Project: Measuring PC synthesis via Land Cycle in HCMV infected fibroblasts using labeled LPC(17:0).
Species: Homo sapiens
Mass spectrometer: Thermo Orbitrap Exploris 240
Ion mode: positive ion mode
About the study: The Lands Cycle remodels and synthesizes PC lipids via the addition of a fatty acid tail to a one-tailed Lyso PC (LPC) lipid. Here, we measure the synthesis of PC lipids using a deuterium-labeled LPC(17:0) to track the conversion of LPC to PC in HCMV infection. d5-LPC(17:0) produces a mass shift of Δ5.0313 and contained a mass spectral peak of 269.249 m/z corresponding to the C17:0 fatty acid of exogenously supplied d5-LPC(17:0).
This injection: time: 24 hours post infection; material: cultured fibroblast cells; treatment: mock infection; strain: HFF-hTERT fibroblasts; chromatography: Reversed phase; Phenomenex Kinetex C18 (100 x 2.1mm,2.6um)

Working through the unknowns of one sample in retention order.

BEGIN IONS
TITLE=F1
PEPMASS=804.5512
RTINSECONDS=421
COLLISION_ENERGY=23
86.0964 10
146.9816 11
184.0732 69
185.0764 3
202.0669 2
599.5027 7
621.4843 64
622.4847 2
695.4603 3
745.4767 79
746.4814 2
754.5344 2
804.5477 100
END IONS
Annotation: Mass differences fit C3H9N to 745.4767. Ion C44H80NNaO8P+, likely [M+Na]+ of C44H80NO8P; structure open. Likely class: Glycerophospholipids.

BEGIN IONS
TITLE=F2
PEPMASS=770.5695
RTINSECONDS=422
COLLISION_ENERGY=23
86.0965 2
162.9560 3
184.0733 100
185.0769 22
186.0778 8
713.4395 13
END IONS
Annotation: Best ion formula, uncertain: C43H81NO8P+. Likely class: Glycerophospholipids. This scan alone may not settle the call.

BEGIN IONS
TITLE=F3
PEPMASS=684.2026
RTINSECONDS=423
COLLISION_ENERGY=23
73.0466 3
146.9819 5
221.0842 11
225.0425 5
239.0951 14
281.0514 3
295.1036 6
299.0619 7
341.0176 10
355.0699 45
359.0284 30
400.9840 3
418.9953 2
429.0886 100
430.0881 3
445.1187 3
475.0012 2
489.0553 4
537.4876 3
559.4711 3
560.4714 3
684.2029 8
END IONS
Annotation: Reads as siloxane background ion.

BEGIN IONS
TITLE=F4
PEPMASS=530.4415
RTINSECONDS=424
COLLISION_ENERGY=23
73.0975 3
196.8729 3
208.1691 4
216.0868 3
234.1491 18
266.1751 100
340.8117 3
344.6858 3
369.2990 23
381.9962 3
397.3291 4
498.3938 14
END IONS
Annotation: Peaks explained: 369.2990 C22H41O4+, 266.1751 C15H24NO3+, 234.1491 C14H20NO2+. Best ion formula, uncertain: C30H60NO6+.

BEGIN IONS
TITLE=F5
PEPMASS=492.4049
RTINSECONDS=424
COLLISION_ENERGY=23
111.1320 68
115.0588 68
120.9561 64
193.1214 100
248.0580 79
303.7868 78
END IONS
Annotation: Best ion formula, uncertain: C30H54NO4+. Much of the strong signal is not assigned to this ion.

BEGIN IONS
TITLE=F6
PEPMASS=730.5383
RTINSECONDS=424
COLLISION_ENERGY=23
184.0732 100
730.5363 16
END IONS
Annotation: Ion C40H77NO8P+, likely [M+H]+ of C40H76NO8P; structure open. Likely class: Glycerophospholipids.

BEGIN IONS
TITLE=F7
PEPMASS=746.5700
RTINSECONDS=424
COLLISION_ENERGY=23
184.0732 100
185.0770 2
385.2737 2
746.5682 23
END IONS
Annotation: Ion C41H81NO8P+, likely [M+H]+ of C41H80NO8P; structure open. Likely class: Glycerophospholipids.

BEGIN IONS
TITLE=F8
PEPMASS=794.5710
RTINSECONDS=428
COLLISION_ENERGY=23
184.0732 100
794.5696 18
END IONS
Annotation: Ion C45H81NO8P+, likely [M+H]+ of C45H80NO8P; structure open. Likely class: Glycerophospholipids. This scan alone may not settle the call.

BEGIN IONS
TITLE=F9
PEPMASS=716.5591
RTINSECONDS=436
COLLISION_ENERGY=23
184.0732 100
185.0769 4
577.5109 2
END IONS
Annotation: Ion C40H79NO7P+, likely [M+H]+ of C40H78NO7P; structure open. Likely class: Glycerophospholipids.

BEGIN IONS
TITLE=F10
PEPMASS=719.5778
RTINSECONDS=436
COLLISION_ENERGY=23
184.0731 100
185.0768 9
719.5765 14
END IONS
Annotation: Probably PC O-32:1, C40H80NO7P, as [M+H]+. The selected precursor is its M+1 isotope peak.

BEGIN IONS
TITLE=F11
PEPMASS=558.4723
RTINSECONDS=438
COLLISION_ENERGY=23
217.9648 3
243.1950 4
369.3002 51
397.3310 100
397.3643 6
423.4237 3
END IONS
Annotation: Fragment formulas: 397.3310 C24H45O4+, 369.3002 C22H41O4+. Best ion formula, uncertain: C32H64NO6+.

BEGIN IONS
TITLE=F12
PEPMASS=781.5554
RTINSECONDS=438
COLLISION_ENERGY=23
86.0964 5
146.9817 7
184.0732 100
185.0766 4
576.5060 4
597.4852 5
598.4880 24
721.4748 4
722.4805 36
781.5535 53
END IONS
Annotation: Mass differences fit C3H9N to 722.4805. The ion is C42H80NNaO8P+. Likely class: Glycerophospholipids. The selected precursor is its M+1 isotope peak.

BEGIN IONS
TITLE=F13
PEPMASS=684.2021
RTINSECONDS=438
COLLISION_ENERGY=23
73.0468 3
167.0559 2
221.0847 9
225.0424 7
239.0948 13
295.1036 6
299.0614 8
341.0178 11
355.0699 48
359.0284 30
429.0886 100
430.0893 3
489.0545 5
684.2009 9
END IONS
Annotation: Reads as siloxane background ion.

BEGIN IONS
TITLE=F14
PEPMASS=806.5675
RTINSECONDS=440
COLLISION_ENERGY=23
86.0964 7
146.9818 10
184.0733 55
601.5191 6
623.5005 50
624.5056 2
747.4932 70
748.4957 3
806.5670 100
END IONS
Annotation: Mass differences fit C3H9N to 747.4932. Assigned ions: 747.4932 C41H73NaO8P+, 146.9818 C2H5NaO4P+. Probably PC 36:3, C44H82NO8P, as [M+Na]+.

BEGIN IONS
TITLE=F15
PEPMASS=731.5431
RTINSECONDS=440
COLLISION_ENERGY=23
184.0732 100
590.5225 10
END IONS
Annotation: Best ion formula, uncertain: C40H77NO8P+. The selected precursor is its M+1 isotope peak. The spectrum may be mixed.

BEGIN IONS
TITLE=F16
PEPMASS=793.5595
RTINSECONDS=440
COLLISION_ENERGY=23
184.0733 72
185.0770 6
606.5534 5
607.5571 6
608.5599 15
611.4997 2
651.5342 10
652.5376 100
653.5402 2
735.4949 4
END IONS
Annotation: Best ion formula, uncertain: C45H79NO8P+. The selected precursor is its M+1 isotope peak.

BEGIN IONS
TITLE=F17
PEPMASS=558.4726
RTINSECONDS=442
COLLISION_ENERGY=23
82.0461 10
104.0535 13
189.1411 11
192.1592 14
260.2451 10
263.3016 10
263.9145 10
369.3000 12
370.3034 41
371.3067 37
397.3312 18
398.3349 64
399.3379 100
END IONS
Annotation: Peaks explained: 397.3312 C24H45O4+, 192.1592 C9H22NO3+. Best ion formula, uncertain: C32H64NO6+.

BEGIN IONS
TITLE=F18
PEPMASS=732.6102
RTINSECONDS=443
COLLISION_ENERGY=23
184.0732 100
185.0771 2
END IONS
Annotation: The ion is C41H84N2O6P+. Likely class: Sphingolipids. The selected precursor is its M+1 isotope peak. The spectrum may be mixed.

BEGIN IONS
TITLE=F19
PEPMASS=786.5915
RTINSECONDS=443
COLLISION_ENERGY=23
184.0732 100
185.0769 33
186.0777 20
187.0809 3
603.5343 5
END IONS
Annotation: Probably PC 36:3, C44H82NO8P, as [M+H]+. The selected precursor is its M+2 isotope peak.

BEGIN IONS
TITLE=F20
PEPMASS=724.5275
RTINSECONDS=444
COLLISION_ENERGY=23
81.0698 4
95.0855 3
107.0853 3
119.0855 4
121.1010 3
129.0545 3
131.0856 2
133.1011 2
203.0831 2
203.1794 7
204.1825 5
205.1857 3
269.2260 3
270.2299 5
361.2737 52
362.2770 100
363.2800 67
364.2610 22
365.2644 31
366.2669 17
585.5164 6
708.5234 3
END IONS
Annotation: Fragments: 364.2610 C18H39NO4P+, 361.2737 C23H37O3+, 203.1794 C15H23+, 119.0855 C9H11+, 81.0698 C6H9+. The ion is C41H75NO7P+.

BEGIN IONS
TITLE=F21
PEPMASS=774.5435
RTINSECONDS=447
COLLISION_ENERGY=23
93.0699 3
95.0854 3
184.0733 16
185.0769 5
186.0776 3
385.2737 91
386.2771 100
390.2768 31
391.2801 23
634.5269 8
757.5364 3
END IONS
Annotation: Main product ions: 390.2768 C20H41NO4P+, 385.2737 C25H37O3+, 184.0733 C5H15NO4P+. The ion is C45H77NO7P+. Likely class: Glycerophospholipids.

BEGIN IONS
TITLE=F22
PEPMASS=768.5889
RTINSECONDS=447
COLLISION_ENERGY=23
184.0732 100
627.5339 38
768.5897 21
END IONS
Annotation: Main product ions: 627.5339 C41H71O4+, 184.0732 C5H15NO4P+. Best ion formula, uncertain: C44H83NO7P+. Likely class: Glycerophospholipids.
